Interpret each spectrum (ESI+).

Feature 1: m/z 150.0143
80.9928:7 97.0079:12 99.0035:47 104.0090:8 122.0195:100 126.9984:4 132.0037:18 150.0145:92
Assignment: Neutral losses: H2O to 132.0037, CO to 122.0195. Observed at 275 s.

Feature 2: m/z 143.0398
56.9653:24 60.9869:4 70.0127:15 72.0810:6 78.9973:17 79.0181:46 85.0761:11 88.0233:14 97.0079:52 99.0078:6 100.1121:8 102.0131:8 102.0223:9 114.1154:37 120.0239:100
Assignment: Unassigned. Observed at 302 s.

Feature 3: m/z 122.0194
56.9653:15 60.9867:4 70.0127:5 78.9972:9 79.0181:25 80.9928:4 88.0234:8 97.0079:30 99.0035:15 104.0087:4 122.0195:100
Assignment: Neutral losses: H2O to 104.0087. Observed at 341 s.

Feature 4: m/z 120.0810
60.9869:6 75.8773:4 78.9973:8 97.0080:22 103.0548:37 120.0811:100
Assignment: The ion is C8H10N+. Observed at 290 s.

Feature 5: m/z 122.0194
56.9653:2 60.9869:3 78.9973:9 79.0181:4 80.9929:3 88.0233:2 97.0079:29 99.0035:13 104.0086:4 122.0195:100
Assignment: Neutral losses: H2O to 104.0086. Observed at 275 s.

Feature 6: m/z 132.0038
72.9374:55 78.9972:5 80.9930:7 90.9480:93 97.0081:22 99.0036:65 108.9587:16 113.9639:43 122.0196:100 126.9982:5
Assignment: Likely inorganic or metal-containing ion. Observed at 346 s.

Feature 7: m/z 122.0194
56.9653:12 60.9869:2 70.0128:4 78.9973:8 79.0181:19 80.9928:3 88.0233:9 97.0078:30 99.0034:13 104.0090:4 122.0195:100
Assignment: Neutral losses: H2O to 104.0090. Observed at 317 s.

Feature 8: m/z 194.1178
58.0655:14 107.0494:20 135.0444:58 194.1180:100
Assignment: C11H16NO2+; most likely C11H16NO2 as [M]+. No structure assigned. Observed at 333 s.
Peaks:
- 58.0655 C3H8N+
- 107.0494 C7H7O+ (C4H9NO lost)
- 135.0444 C8H7O2+ (C3H9N lost)
- 194.1180 precursor
Possible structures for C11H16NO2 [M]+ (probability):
- 0.52 (4-carboxyphenyl)methyl-trimethylazanium, C[N+](C)(C)Cc1ccc(C(=O)O)cc1
- 0.06 (3-carboxyphenyl)methyl-trimethylazanium, C[N+](C)(C)Cc1cccc(C(=O)O)c1
- 0.42 other

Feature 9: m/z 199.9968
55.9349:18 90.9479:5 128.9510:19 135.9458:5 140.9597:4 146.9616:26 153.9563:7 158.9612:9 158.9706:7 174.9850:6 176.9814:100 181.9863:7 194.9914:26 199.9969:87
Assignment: Likely inorganic or metal-containing ion. Observed at 284 s.

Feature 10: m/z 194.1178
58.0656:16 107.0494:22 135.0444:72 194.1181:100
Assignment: C11H16NO2+; most likely C11H16NO2 as [M]+. No structure assigned. Observed at 308 s.
Peaks:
- 58.0656 C3H8N+
- 107.0494 C7H7O+ (C4H9NO lost)
- 135.0444 C8H7O2+ (C3H9N lost)
- 194.1181 precursor
Possible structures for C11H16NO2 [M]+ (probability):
- 0.52 (4-carboxyphenyl)methyl-trimethylazanium, C[N+](C)(C)Cc1ccc(C(=O)O)cc1
- 0.06 (3-carboxyphenyl)methyl-trimethylazanium, C[N+](C)(C)Cc1cccc(C(=O)O)c1
- 0.42 other

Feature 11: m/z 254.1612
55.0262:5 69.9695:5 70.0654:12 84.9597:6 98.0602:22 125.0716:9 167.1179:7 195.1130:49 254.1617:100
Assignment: Tentatively Verpacamide A, NC(N)=NCCCC1NC(=O)C2CCCN2C1=O or a related isomer (C11H19N5O2, [M+H]+). Class: Carboxylic acids and derivatives. Observed at 266 s.
Peaks:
- 70.0654 C4H8N+
- 98.0602 C5H8NO+
- 125.0716 C6H9N2O+
- 167.1179 C9H15N2O+ (C2H5N3O lost)
- 195.1130 C10H15N2O2+ (CH5N3 lost)
- 254.1617 precursor
Possible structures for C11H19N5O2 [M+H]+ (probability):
- 0.64 Verpacamide A, NC(N)=NCCCC1NC(=O)C2CCCN2C1=O
- 0.36 other

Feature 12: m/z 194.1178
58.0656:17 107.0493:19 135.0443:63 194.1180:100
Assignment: C11H16NO2+; most likely C11H16NO2 as [M]+. No structure assigned. Observed at 275 s.
Peaks:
- 58.0656 C3H8N+
- 107.0493 C7H7O+ (C4H9NO lost)
- 135.0443 C8H7O2+ (C3H9N lost)
- 194.1180 precursor
Possible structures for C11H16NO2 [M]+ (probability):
- 0.52 (4-carboxyphenyl)methyl-trimethylazanium, C[N+](C)(C)Cc1ccc(C(=O)O)cc1
- 0.06 (3-carboxyphenyl)methyl-trimethylazanium, C[N+](C)(C)Cc1cccc(C(=O)O)c1
- 0.42 other

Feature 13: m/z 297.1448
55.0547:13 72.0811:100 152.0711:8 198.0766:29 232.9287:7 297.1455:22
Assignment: Likely CC(C)C(N)C(=O)NC(Cc1ccc(O)c(O)c1)C(=O)O or a close isomer (C14H20N2O5, [M+H]+). Class: Carboxylic acids and derivatives. Observed at 306 s.
Peaks:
- 55.0547 C4H7+
- 72.0811 C4H10N+
- 152.0711 C8H10NO2+
- 198.0766 C9H12NO4+ (C5H9NO lost)
- 297.1455 precursor
Possible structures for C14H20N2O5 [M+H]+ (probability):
- 0.80 CC(C)C(N)C(=O)NC(Cc1ccc(O)c(O)c1)C(=O)O
- 0.20 other

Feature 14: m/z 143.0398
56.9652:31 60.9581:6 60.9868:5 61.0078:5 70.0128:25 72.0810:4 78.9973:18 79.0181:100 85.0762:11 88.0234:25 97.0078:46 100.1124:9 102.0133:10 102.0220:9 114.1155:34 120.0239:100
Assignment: No confident match or formula. Observed at 352 s.

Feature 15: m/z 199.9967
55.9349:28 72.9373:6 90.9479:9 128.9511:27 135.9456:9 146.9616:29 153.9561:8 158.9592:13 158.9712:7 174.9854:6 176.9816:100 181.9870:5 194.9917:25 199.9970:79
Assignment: Likely inorganic or metal-containing ion. Observed at 325 s.

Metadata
Species: Camellia sinensis
Instrument: Thermo Q-Exactive Focus
Study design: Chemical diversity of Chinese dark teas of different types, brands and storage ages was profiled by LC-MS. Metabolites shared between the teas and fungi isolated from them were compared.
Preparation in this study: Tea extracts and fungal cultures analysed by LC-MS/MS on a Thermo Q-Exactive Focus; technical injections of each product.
Material: dark tea leaves
Dataset: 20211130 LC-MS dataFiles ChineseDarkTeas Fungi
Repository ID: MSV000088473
